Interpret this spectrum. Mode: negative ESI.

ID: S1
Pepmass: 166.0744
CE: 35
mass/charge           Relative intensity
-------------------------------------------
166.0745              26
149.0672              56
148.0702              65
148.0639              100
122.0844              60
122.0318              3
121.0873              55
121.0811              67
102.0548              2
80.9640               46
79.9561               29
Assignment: Neutral losses: H2O to 148.0639, CO2 to 122.0844. Formula: undetermined. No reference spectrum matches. The spectrum may be mixed. Retention time: 657 s.

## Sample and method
Acquired on: Q Exactive
Dose: 90 nM
Time: 24 hours
Setting: Puget Sound seawater, 8 m depth, summer
Latitude and longitude as deposited: 48.15 N, 123.01 W
Material: marine particulate matter on filter
Treatment: 13C7,15N-labelled homarine
Method: HILIC negative mode DDA
Data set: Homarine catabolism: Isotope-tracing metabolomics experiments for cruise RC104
